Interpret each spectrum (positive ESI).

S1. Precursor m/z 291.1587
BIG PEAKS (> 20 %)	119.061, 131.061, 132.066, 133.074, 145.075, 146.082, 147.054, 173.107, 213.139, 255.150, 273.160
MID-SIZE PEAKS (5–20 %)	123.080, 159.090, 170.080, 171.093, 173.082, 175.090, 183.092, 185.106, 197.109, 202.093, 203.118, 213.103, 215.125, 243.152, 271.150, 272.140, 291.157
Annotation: Ion C18H19N4+, likely [M+H]+ of C18H18N4; structure open. Some main peaks are unassigned, so the spectrum may be mixed. Elutes at 2.7 min.

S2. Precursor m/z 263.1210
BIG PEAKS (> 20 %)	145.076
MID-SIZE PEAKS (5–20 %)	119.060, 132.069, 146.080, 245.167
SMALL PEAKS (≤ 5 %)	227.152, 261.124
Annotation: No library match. Candidate ion formulas, none certain: C14H19N2OS+ 0.50. Elutes at 2.9 min.

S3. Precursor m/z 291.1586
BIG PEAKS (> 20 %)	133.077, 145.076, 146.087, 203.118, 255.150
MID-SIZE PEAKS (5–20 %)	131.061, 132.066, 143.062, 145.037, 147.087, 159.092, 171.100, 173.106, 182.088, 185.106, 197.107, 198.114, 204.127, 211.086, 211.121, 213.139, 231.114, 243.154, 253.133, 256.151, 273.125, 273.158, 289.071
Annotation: Best ion formula, uncertain: C18H19N4+. A better scan would help confirm this. Some main peaks are unassigned, so the spectrum may be mixed. Elutes at 2.8 min.

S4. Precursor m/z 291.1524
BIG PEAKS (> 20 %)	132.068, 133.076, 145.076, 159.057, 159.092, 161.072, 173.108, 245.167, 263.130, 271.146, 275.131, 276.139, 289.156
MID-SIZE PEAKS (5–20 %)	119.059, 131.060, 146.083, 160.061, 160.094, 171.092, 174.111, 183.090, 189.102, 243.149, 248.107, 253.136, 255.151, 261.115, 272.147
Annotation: Likely calcium adduct ion: CaC12H29NO2S+. Elutes at 2.9 min.

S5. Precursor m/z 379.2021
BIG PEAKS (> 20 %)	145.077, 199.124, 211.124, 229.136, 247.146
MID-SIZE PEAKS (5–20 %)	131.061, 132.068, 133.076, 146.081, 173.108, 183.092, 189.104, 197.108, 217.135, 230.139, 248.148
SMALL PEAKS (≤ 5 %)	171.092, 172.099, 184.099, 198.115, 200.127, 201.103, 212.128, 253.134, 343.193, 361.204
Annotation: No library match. Candidate ion formulas, none certain: C23H27N2O3+ 0.15. Elutes at 3.2 min.

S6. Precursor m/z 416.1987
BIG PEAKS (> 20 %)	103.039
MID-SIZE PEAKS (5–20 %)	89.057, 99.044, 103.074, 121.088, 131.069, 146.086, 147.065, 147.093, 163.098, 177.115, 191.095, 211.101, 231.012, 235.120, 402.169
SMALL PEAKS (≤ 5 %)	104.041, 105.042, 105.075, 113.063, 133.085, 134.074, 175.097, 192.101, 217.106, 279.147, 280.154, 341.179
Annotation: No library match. Candidate ion formulas, none certain: C22H30N3O3S+ 0.18. Small ions: 103.039 C4H7O3+. Elutes at 3.1 min.

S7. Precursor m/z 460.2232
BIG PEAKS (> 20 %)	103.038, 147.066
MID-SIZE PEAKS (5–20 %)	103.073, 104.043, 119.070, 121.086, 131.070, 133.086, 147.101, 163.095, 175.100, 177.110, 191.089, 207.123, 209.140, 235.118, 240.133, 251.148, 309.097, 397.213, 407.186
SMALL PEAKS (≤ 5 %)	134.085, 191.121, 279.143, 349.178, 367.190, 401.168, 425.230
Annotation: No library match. No formula scored well. Small ions: 119.070 C5H11O3+, 103.038 C4H7O3+. Elutes at 3.2 min.

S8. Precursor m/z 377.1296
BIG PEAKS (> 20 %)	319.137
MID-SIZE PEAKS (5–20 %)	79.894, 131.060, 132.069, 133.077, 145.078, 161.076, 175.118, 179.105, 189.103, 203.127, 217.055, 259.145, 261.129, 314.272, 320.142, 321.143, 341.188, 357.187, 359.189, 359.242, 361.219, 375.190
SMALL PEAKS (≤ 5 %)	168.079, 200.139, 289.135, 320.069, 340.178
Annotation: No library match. Candidate ion formulas, none certain: C19H19F2N2O4+ 0.33. Elutes at 2.9 min.

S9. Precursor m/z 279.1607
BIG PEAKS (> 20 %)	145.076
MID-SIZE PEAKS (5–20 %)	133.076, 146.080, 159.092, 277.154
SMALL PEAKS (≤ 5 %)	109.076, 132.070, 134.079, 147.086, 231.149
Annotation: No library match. Candidate ion formulas, none certain: C16H24ClN2+ 0.09. Elutes at 3.1 min.

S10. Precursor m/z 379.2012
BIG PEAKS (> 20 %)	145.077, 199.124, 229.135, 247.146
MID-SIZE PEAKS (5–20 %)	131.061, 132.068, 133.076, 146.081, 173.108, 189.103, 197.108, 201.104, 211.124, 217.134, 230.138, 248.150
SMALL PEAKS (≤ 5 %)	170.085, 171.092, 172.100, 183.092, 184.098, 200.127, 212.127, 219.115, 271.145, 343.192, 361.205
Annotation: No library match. Candidate ion formulas, none certain: C23H27N2O3+ 0.36. Elutes at 3.2 min.

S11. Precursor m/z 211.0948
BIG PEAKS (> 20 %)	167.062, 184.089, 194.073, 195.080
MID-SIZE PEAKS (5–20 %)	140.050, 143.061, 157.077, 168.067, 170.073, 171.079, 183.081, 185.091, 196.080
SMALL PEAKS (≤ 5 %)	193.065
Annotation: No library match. Candidate ion formulas, none certain: C12H11N4+ 0.11. Elutes at 3.0 min.

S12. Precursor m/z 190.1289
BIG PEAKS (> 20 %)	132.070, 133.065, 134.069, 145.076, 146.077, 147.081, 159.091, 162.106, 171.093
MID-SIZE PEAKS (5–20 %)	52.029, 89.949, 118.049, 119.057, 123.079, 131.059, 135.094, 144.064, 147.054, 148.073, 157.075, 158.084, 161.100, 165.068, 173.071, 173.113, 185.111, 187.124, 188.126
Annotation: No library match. No formula scored well. Small ions: 118.049 C4H8NO3+. Elutes at 2.8 min.

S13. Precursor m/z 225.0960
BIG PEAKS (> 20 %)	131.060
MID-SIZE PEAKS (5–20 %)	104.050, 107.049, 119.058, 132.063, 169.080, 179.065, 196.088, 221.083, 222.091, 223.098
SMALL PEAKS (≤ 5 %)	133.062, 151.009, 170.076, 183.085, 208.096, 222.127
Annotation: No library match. Candidate ion formulas, none certain: C9H13N4O3+ 0.11. Elutes at 2.3 min.

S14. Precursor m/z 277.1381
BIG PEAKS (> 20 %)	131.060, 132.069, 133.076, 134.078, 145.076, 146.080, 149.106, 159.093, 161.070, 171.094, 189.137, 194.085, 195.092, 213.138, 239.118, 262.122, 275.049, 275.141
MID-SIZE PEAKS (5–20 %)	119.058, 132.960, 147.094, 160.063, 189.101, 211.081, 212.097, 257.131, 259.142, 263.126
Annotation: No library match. No formula scored well. Neutral losses: HF to 257.131. Small ions: 146.080 C6H12NO3+. Elutes at 2.7 min.

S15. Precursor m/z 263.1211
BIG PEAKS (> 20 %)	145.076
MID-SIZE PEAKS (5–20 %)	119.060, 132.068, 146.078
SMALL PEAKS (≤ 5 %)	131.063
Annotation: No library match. Candidate ion formulas, none certain: C14H19N2OS+ 0.17. Elutes at 2.9 min.

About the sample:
Acquired on: impact
Preparation in this study: Sea surface water extracted on C18 or carbon solid phase; aerosol collected as sea spray; injections of 5-20 uL; reversed-phase LC on Bruker maXis Impact QTOF.
Run details: extract: aerosol headspace collection; method: injection 10 uL; material: sea spray aerosol
Title: CAICE CARB C18 Aerosol Headspace Samples Maxis Impact LCMS Runs
Tags: CAICE
Accession: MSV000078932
